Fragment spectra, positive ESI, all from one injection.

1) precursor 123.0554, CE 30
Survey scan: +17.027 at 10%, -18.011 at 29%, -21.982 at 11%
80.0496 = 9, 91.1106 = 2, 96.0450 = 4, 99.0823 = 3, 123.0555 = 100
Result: [M+H]+ of C6H6N2O; a weak lead is Isonicotinamide, NC(=O)c1ccncc1 or something close to it. It comes off at 0.2 min.
Fragment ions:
80.0496 C5H6N+ loss of HNCO
96.0450 C5H6NO+ loss of HCN
123.0555 precursor
Structure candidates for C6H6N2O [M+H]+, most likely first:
Nicotinamide, NC(=O)c1cccnc1, p=0.30
Isonicotinamide, NC(=O)c1ccncc1, p=0.30
something else, p=0.40

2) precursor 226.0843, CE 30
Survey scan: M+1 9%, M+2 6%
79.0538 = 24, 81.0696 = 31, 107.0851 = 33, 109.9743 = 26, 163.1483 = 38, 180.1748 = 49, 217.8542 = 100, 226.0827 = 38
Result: The ion is C9H17KNO3+. This ion alone may not settle the call. It comes off at 0.3 min.

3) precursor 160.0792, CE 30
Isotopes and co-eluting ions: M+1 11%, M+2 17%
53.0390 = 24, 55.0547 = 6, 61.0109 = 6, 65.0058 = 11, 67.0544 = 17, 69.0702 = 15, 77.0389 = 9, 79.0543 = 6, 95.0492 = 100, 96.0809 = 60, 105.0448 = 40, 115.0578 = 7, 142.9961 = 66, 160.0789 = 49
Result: [M+H]+ of C7H13NOS; a weak lead is 6-methylsulfinylhexanenitrile, C[S+]([O-])CCCCCC#N or something close to it. It comes off at 0.3 min.
Fragment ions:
53.0390 C4H5+ loss of C3H9NOS
55.0547 C4H7+ loss of C3H7NOS
61.0109 C2H5S+ loss of C5H9NO
65.0058 CH5OS+ loss of C6H9N
67.0544 C5H7+ loss of C2H7NOS
69.0702 C5H9+ loss of C2H5NOS
77.0389 C6H5+ loss of CH9NOS
79.0543 C6H7+ loss of CH7NOS
95.0492 C6H7O+ loss of CH7NS
96.0809 C6H10N+ loss of CH4OS
115.0578 C6H11S+ loss of CH3NO
160.0789 precursor
Structure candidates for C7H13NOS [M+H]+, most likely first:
6-methylsulfinylhexanenitrile, C[S+]([O-])CCCCCC#N, p=0.37
6-(methylthio)hexanenitrile oxide, CSCCCCCC#[N+][O-], p=0.07
something else, p=0.56

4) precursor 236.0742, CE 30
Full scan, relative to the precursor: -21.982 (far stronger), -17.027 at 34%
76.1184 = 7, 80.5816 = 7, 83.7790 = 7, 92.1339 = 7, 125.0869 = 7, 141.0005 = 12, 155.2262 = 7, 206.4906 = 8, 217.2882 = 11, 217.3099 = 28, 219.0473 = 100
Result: The ion is C12H14NO2S+. It comes off at 0.3 min.
Fragment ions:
141.0005 C6H5O2S+ loss of C6H9N
219.0473 C12H11O2S+ loss of NH3

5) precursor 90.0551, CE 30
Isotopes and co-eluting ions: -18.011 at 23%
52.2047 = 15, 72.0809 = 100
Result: The ion is C3H8NO2+. A better scan would help confirm this. Much of the strong signal is not assigned to this ion. It comes off at 0.3 min.

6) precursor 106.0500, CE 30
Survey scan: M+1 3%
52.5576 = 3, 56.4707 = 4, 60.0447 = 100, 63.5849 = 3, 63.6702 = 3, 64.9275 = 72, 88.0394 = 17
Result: C3H8NO3+; most likely C3H7NO3 as [M+H]+. No structure assigned. It comes off at 0.3 min.
Fragment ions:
60.0447 C2H6NO+ loss of CH2O2
88.0394 C3H6NO2+ loss of H2O
Structure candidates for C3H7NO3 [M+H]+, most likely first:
SERINE, NC(CO)C(=O)O, p=0.41
something else, p=0.59

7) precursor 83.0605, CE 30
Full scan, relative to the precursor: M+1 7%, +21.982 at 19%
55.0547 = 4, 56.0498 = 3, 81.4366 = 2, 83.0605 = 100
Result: C4H7N2+; most likely C4H6N2 as [M+H]+. No structure assigned. It comes off at 0.3 min.

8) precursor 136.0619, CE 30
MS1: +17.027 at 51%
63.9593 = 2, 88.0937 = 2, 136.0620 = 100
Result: The ion is C5H6N5+. A better scan would help confirm this. It comes off at 0.4 min.

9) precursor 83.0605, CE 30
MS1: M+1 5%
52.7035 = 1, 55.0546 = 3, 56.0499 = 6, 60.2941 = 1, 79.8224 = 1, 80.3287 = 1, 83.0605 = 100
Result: C4H7N2+; most likely C4H6N2 as [M+H]+. No structure assigned. It comes off at 0.4 min.

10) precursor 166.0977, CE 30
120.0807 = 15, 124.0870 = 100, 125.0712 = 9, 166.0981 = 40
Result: C8H12N3O+; most likely C8H11N3O as [M+H]+. No structure assigned. It comes off at 0.4 min.
Fragment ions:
124.0870 C6H10N3+ loss of C2H2O
125.0712 C6H9N2O+ loss of C2H3N
166.0981 precursor

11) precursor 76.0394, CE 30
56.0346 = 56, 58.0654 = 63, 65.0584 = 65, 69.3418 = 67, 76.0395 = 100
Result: Best ion formula, uncertain: C2H6NO2+. Much of the strong signal is not assigned to this ion. It comes off at 0.4 min.

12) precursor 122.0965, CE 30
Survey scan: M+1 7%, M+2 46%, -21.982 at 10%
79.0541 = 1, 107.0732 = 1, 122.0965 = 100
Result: C8H12N+; most likely C8H11N as [M+H]+. No structure assigned. A better scan would help confirm this. It comes off at 0.4 min.
Fragment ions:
79.0541 C6H7+ loss of C2H5N
107.0732 C7H9N+•
122.0965 precursor
Structure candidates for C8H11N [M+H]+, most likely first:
3,5-Xylidine, Cc1cc(C)cc(N)c1, p=0.30
2,5-Xylidine, Cc1ccc(C)c(N)c1, p=0.12
2,4,6-Trimethylpyridine, Cc1cc(C)nc(C)c1, p=0.08
something else, p=0.50

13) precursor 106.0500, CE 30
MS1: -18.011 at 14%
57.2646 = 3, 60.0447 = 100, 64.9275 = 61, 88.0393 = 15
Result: C3H8NO3+; most likely C3H7NO3 as [M+H]+. No structure assigned. It comes off at 0.4 min.
Fragment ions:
60.0447 C2H6NO+ loss of CH2O2
88.0393 C3H6NO2+ loss of H2O
Structure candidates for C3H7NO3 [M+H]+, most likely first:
SERINE, NC(CO)C(=O)O, p=0.41
something else, p=0.59

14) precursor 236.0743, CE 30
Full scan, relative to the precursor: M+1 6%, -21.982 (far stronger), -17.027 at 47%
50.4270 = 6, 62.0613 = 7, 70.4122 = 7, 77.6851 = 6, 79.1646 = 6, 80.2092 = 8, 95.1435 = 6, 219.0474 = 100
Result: The ion is C12H14NO2S+. A better scan would help confirm this. It comes off at 0.5 min.
Fragment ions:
219.0474 C12H11O2S+ loss of NH3

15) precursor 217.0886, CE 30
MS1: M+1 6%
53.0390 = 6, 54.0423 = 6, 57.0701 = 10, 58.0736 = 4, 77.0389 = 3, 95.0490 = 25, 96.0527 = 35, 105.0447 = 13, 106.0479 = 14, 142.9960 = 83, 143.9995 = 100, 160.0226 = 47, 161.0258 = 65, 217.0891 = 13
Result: Probably not a sample metabolite as such: magnesium adduct ion, MgC4H16N3O4Na+. It comes off at 0.5 min.

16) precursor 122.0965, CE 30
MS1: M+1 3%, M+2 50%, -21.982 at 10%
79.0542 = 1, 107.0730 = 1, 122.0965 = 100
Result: C8H12N+; most likely C8H11N as [M+H]+. No structure assigned. A better scan would help confirm this. It comes off at 0.5 min.
Fragment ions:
79.0542 C6H7+ loss of C2H5N
107.0730 C7H9N+•
122.0965 precursor
Structure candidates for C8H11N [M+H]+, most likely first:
2,4,6-Trimethylpyridine, Cc1cc(C)nc(C)c1, p=0.34
2,6-Xylidine, Cc1cccc(C)c1N, p=0.04
something else, p=0.62

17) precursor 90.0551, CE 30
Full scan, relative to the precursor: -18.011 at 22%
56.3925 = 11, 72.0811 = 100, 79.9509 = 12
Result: Best ion formula, uncertain: C3H8NO2+. A better scan would help confirm this. Much of the strong signal is not assigned to this ion. It comes off at 0.5 min.

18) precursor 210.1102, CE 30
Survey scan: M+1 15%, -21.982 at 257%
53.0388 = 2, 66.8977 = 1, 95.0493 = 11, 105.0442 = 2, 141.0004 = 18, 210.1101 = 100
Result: The ion is C9H17NNaO3+. This ion alone may not settle the call. It comes off at 0.5 min.

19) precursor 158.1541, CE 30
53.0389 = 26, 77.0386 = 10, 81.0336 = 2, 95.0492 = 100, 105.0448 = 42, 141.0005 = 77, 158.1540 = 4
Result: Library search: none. No confident formula. The spectrum may be mixed. It comes off at 0.5 min.

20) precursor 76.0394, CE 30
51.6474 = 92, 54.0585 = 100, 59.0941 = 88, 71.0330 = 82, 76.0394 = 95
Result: Best ion formula, uncertain: C2H6NO2+. A better scan would help confirm this. Much of the strong signal is not assigned to this ion. It comes off at 0.5 min.

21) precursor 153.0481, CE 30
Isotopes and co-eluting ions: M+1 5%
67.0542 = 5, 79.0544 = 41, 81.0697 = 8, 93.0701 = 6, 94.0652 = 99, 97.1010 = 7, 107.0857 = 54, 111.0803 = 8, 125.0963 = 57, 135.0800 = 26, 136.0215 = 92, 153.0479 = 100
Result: [M+H]+ of C7H8N2S; best candidate, uncertain: 1-Phenyl-2-thiourea, NC(=S)Nc1ccccc1. It comes off at 0.6 min.
Fragment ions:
67.0542 C5H7+ loss of C2H2N2S
79.0544 C6H7+ loss of CH2N2S
81.0697 C6H9+ loss of CN2S
93.0701 C7H9+ loss of N2S
94.0652 C6H8N+ loss of CHNS
136.0215 C7H6NS+ loss of NH3
153.0479 precursor
Structure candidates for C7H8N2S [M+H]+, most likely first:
1-Phenyl-2-thiourea, NC(=S)Nc1ccccc1, p=0.69
something else, p=0.31

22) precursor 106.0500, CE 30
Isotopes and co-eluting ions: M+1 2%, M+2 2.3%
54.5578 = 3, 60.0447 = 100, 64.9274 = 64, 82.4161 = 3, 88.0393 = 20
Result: C3H8NO3+; most likely C3H7NO3 as [M+H]+. No structure assigned. Class: Carboxylic acids and derivatives. It comes off at 0.6 min.
Fragment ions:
60.0447 C2H6NO+ loss of CH2O2
88.0393 C3H6NO2+ loss of H2O
Structure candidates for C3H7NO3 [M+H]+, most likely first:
SERINE, NC(CO)C(=O)O, p=0.41
something else, p=0.59

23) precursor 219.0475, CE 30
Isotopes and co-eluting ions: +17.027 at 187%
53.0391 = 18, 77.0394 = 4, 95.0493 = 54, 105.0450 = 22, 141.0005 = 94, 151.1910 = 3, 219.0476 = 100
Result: [M+H]+ of C12H10O2S, probably Diphenylsulfone, O=S(=O)(c1ccccc1)c1ccccc1. Class: Benzene and substituted derivatives. It comes off at 0.6 min.
Fragment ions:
53.0391 C4H5+ loss of C8H6O2S
77.0394 C6H5+ phenyl
95.0493 C6H7O+ loss of C6H4OS
141.0005 C6H5O2S+ (piece *S(=O)(=O)c1ccccc1)
219.0476 precursor
Structure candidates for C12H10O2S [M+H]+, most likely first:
Diphenylsulfone, O=S(=O)(c1ccccc1)c1ccccc1, p=0.90
something else, p=0.10

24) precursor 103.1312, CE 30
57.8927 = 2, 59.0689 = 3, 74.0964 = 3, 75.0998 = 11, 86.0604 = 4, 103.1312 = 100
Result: The ion is C6H16N+. The selected precursor is its M+1 isotope peak. It comes off at 0.6 min.

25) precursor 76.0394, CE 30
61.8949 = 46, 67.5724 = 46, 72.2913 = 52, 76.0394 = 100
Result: Best ion formula, uncertain: C2H6NO2+. A better scan would help confirm this. Much of the strong signal is not assigned to this ion. It comes off at 0.6 min.

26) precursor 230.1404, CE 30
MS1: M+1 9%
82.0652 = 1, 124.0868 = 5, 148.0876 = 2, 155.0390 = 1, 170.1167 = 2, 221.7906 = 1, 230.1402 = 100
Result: The ion is C12H16N5+. Class: Diazines. A better scan would help confirm this. It comes off at 0.6 min.
Fragment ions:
82.0652 C5H8N+ loss of C7H8N4
124.0868 C6H10N3+ loss of C6H6N2
148.0876 C8H10N3+ loss of C4H6N2
230.1402 precursor

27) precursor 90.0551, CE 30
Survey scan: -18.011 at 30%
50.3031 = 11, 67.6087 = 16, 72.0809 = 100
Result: The ion is C3H8NO2+. A better scan would help confirm this. Much of the strong signal is not assigned to this ion. It comes off at 0.6 min.

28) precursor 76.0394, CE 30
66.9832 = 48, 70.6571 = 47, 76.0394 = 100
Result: Best ion formula, uncertain: C2H6NO2+. A better scan would help confirm this. It comes off at 0.7 min.

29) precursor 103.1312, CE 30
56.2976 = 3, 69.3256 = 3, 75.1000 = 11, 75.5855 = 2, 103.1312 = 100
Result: Best ion formula, uncertain: C6H16N+. The selected precursor is its M+1 isotope peak. It comes off at 0.7 min.

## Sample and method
Species: Arabidopsis thaliana
Instrument: Thermo Q Exactive HF hybrid Orbitrap
Material: plant tissue
Method: HILIC amide, positive mode
Project: Arabidopsis Nit1 knockout metabolomics
Accession: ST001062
